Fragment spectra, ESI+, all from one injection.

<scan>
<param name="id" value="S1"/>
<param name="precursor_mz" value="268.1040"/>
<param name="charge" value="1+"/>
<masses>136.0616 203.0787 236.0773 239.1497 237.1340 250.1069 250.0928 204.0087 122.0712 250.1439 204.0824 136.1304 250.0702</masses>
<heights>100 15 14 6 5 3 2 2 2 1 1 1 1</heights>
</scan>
By mass alone: 136.0616 C5H6N5+. Commonly read as 136.0616 (protonated adenine), though other structures fit. tR 73 s.

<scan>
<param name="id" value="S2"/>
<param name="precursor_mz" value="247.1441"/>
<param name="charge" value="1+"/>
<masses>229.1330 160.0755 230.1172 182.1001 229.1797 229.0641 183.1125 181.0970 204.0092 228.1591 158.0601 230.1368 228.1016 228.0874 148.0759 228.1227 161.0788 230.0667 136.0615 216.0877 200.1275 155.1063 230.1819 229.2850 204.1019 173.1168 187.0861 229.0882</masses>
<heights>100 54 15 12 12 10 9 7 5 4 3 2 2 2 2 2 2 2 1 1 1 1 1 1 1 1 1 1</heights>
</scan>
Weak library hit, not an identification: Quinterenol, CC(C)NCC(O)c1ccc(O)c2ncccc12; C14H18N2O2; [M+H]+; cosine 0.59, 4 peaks. tR 78 s.

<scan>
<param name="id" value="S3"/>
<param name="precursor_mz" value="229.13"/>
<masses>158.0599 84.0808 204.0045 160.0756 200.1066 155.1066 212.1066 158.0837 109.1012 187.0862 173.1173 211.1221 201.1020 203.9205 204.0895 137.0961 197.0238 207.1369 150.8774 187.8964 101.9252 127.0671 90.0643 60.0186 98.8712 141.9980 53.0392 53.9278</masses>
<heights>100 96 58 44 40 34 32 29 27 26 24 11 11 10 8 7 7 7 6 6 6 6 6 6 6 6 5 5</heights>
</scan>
By mass alone: 173.1173 C9H17O3+, 155.1066 C9H15O2+, 137.0961 C9H13O+, 109.1012 C8H13+, 84.0808 C5H10N+. Commonly read as 84.0808 (lysine or pipecolate immonium), though other structures fit. tR 215 s.

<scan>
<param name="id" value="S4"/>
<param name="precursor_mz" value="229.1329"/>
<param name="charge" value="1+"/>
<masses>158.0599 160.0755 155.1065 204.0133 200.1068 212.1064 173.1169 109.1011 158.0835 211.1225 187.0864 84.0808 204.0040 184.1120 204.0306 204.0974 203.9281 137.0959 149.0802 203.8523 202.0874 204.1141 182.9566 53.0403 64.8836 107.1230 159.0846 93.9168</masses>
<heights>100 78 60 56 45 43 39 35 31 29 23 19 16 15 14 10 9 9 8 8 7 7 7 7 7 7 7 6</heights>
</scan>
By mass alone: 137.0959 C9H13O+, 109.1011 C8H13+, 84.0808 C5H10N+. Commonly read as 84.0808 (lysine or pipecolate immonium), though other structures fit. tR 250 s.

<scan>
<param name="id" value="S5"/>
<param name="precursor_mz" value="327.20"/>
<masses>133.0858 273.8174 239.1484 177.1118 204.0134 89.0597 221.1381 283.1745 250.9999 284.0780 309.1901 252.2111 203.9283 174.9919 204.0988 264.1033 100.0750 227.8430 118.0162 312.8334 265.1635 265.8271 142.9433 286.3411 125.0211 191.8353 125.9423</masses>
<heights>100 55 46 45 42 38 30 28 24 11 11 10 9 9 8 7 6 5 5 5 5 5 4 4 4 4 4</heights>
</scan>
By mass alone: 133.0858 C6H13O3+, 89.0597 C4H9O2+. Commonly read as 133.0858 (polyethylene glycol unit), 89.0597 (polyethylene glycol unit), though other structures fit. tR 293 s.

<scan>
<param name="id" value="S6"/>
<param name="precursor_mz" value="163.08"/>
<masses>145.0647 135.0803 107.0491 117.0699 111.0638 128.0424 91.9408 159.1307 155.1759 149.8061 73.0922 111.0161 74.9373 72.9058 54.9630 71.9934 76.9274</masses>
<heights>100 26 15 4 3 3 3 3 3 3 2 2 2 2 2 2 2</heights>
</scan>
No annotation. tR 311 s.

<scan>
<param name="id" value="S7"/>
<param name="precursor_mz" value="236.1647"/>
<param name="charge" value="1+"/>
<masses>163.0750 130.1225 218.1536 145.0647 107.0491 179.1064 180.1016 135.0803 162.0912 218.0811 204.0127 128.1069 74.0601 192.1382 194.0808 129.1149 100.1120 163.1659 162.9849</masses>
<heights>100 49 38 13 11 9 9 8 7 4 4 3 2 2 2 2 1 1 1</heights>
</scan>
By mass alone: 135.0803 C9H11O+, 130.1225 C7H16NO+, 107.0491 C7H7O+. tR 315 s.

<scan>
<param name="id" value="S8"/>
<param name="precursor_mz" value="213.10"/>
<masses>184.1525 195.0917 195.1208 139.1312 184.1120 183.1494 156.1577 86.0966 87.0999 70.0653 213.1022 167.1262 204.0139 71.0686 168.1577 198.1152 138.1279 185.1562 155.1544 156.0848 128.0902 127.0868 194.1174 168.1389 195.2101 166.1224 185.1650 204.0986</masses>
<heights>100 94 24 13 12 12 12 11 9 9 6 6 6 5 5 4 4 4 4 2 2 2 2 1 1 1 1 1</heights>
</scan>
By mass alone: 86.0966 C5H12N+, 70.0653 C4H8N+. tR 397 s.

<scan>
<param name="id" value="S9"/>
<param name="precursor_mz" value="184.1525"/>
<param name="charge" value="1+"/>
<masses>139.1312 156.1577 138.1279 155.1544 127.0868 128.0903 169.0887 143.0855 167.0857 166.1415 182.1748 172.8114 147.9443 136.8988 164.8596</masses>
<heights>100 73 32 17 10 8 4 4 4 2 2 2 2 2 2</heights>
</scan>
Best ion formula, uncertain: C10H19N2O+. The selected precursor is its M+1 isotope peak. tR 398 s.

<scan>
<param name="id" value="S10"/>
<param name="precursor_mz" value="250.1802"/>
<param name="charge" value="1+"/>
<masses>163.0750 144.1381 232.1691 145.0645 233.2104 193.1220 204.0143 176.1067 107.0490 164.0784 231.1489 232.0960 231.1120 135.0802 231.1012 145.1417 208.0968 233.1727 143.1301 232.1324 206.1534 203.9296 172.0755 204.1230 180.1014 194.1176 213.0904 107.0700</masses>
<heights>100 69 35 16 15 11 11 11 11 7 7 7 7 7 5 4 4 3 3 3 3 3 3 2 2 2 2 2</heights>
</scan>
By mass alone: 144.1381 C8H18NO+, 135.0802 C9H11O+, 107.0490 C7H7O+. tR 400 s.

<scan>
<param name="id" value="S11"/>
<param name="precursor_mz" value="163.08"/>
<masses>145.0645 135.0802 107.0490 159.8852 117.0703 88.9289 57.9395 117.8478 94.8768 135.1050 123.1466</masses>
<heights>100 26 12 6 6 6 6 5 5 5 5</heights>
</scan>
Not annotated. tR 401 s.

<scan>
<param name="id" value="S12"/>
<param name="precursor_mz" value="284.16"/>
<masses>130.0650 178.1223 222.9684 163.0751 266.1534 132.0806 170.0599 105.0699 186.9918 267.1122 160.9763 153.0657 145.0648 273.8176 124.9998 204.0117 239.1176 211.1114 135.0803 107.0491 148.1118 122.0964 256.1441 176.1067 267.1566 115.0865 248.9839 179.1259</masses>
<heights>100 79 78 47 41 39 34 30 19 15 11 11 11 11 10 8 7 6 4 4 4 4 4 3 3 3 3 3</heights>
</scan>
By mass alone: 153.0657 C7H9N2O2+, 132.0806 C9H10N+, 105.0699 C8H9+. tR 502 s.

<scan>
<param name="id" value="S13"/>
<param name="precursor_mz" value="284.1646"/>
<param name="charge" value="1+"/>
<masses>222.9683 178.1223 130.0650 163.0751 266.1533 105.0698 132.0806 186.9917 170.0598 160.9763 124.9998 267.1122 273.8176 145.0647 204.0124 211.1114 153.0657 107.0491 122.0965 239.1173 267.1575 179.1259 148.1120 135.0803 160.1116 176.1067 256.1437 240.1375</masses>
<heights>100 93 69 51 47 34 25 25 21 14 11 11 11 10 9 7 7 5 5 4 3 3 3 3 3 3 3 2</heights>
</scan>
By mass alone: 132.0806 C9H10N+, 130.0650 C9H8N+, 105.0698 C8H9+. Commonly read as 130.0650 (indole methylene), though other structures fit. tR 507 s.

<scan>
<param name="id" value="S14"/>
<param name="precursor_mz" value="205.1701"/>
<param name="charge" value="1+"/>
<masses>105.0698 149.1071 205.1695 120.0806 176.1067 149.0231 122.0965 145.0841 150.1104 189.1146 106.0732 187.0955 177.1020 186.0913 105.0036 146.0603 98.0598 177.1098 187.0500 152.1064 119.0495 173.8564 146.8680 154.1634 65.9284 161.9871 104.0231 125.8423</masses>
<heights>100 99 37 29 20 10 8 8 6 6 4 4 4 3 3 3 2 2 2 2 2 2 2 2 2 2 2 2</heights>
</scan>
By mass alone: 149.1071 C9H13N2+, 122.0965 C8H12N+, 120.0806 C8H10N+, 105.0698 C8H9+. Commonly read as 120.0806 (phenylalanine immonium), though other structures fit. tR 555 s.

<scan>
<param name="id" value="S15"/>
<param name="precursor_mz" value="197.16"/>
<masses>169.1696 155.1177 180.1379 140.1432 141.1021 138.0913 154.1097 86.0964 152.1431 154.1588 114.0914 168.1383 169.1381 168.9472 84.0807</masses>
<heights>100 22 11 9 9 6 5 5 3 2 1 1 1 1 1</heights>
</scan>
No confident match or formula. tR 565 s.

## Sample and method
Source given for the study: Bacteria
Acquired on: LTQ Orbitrap
Preparation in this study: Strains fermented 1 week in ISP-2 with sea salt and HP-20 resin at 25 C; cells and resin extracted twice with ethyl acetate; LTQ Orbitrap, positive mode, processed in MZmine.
Medium: ISP-2 broth with sea salt
Material: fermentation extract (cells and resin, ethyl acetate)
Method: LTQ Orbitrap positive mode
Strain: isolate KP137
Dataset: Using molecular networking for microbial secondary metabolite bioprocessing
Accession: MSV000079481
